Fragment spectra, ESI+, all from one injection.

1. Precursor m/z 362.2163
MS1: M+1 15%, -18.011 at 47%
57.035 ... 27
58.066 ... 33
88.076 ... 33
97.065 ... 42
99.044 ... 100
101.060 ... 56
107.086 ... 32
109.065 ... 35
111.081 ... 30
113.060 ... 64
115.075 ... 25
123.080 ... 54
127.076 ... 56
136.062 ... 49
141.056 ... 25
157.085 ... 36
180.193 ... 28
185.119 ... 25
Best ion formula, uncertain: C17H32NO7+. Estimated probability 0.61. Retention time: 11.4 min. Energy setting: 30.
Peak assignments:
  127.076 = C7H11O2+
  123.080 = C8H11O+
  115.075 = C6H11O2+
  113.060 = C6H9O2+
  111.081 = C7H11O+
  109.065 = C7H9O+
  107.086 = C8H11+
  101.060 = C5H9O2+
  99.044 = C5H7O2+
  97.065 = C6H9O+
  88.076 = C4H10NO+
  58.066 = C3H8N+
  57.035 = C3H5O+
Chance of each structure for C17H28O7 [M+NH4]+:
  Monic acid A, CC(=CC(=O)O)CC1OCC(CC2OC2C(C)C(C)O)C(O)C1O: 13%
  none of these: 87%

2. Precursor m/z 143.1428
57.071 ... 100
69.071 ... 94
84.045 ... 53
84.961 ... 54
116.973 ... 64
Ion C9H19O+, likely [M+H]+ of C9H18O; structure open. This scan alone may not settle the call. Estimated probability 0.77. Retention time: 11.4 min. Energy setting: 30.
Peak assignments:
  69.071 = C5H9+ loss of C4H10O
  57.071 = C4H9+ loss of C5H10O
Chance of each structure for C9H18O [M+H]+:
  nonanal, CCCCCCCCC=O: 30%
  3,5,5-Trimethylhexanal, CC(CC=O)CC(C)(C)C: 16%
  2-Methyloctanal, CCCCCCC(C)C=O: 5%
  none of these: 49%

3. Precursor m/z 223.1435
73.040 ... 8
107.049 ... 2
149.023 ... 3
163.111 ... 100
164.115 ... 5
Best ion formula, uncertain: C12H19N2O2+. This spectrum alone may not be enough to confirm it. Retention time: 11.4 min. Energy setting: 30.

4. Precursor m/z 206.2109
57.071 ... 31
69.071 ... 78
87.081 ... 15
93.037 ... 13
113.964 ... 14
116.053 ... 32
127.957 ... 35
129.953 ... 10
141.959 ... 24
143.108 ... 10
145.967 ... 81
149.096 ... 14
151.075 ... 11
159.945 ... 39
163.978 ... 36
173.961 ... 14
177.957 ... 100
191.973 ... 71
Ion C11H28NO2+, likely [M+NH4]+ of C11H24O2; structure open. Some main peaks are unassigned, so the spectrum may be mixed. Retention time: 11.4 min. Energy setting: 30.

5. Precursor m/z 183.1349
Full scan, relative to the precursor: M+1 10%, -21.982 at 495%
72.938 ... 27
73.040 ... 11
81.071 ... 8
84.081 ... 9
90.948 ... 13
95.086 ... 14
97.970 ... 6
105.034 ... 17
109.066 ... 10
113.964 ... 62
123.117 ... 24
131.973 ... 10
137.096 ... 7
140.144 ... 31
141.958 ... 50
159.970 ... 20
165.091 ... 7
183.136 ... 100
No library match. No formula scored well. Retention time: 11.4 min. Energy setting: 30.

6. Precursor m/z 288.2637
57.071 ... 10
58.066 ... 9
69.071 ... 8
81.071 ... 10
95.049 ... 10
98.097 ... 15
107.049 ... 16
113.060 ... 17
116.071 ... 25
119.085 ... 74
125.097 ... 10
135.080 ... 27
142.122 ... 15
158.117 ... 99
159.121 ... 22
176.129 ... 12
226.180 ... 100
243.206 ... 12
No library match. No formula scored well. Small ions: 116.071 C5H10NO2+, 98.097 C6H12N+, 81.071 C6H9+, 69.071 C5H9+. Retention time: 11.4 min. Energy setting: 30.

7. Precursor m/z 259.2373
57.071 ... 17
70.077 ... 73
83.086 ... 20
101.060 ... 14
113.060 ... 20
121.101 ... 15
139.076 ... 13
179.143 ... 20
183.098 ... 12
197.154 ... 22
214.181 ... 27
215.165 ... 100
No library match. No formula scored well. Neutral losses: C2H7N to 214.181. Small ions: 101.060 C5H9O2+, 83.086 C6H11+, 57.071 C4H9+. Retention time: 11.4 min. Energy setting: 30.

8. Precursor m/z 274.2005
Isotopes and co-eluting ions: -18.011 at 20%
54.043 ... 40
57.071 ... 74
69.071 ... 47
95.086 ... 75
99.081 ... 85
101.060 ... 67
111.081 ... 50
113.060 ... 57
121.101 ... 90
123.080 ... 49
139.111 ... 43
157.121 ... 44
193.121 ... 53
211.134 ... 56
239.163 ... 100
Best ion formula, uncertain: C14H28NO4+. Estimated probability 0.54. Retention time: 11.4 min. Energy setting: 30.
Peak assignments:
  211.134 = C12H19O3+ loss of C2H9NO
  139.111 = C9H15O+
  123.080 = C8H11O+
  121.101 = C9H13+
  113.060 = C6H9O2+
  111.081 = C7H11O+
  101.060 = C5H9O2+
  99.081 = C6H11O+
  95.086 = C7H11+
  69.071 = C5H9+
  57.071 = C4H9+

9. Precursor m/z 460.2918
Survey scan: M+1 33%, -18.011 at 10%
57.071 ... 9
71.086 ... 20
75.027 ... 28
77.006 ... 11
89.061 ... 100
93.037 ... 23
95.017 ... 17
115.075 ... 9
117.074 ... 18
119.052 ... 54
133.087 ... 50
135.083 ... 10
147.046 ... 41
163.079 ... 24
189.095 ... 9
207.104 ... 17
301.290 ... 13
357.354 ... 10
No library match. No formula scored well. Small ions: 133.087 C6H13O3+, 89.061 C4H9O2+, 71.086 C5H11+. Retention time: 11.4 min. Energy setting: 30.

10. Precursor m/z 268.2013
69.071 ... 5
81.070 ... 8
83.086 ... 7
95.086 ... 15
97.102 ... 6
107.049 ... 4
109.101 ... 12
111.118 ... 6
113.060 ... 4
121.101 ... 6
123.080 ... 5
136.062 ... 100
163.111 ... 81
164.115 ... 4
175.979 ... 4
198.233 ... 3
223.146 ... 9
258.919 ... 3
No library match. No formula scored well. Small ions: 121.101 C9H13+, 111.118 C8H15+, 109.101 C8H13+, 97.102 C7H13+, 95.086 C7H11+, 83.086 C6H11+, 81.070 C6H9+, 69.071 C5H9+. Retention time: 11.4 min. Energy setting: 30.

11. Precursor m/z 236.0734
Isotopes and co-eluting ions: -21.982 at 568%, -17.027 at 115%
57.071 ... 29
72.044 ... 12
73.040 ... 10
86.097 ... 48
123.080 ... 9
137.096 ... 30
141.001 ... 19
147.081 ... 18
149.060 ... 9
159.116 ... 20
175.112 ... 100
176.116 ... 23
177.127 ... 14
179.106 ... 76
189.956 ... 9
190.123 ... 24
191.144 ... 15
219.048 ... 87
Ion formula C12H14NO2S+; adduct and structure open. Another ion of the same compound would help confirm this. Retention time: 11.4 min. Energy setting: 30.

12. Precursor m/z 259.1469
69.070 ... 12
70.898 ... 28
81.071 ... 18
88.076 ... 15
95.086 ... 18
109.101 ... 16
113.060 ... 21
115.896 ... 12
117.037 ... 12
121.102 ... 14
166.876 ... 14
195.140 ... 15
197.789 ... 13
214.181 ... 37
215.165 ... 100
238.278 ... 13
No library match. No formula scored well. Small ions: 113.060 C6H9O2+, 109.101 C8H13+, 95.086 C7H11+, 88.076 C4H10NO+, 81.071 C6H9+, 69.070 C5H9+. Retention time: 11.5 min. Energy setting: 30.

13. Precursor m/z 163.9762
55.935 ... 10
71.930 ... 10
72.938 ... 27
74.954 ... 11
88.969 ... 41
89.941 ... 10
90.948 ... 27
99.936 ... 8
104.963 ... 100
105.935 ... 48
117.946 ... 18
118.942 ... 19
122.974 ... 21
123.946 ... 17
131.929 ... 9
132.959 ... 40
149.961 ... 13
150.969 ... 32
Reads as inorganic or metal-containing ion. Estimated probability 0.80. Retention time: 11.5 min. Energy setting: 30.

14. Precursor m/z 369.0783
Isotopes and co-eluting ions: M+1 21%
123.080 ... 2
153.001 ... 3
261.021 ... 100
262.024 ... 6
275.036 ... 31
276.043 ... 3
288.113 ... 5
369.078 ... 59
Best ion formula, uncertain: C20H17O5S+. Retention time: 11.5 min. Energy setting: 30.

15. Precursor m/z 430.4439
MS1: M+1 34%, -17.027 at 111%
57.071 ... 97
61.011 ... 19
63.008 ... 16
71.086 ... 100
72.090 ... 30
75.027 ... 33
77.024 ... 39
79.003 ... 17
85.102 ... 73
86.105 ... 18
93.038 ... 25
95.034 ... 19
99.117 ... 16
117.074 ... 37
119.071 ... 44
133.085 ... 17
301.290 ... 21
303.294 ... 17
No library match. No formula scored well. Small ions: 119.071 C5H11O3+, 99.117 C7H15+, 85.102 C6H13+, 77.024 C2H5O3+, 71.086 C5H11+. Retention time: 11.5 min. Energy setting: 30.

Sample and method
Source: Homo sapiens
MS platform: Agilent 6545 QTOF
Run details: material: breast cancer cells; strain: MDA-MB-231; extract: 80% methanol; genotype: KDM2B knockdown (shKDM2B); chromatography: Reversed phase; Agilent InfityLab Poroshell 120 SB-C18 (100 x 2.1mm, 2.7um)
Title: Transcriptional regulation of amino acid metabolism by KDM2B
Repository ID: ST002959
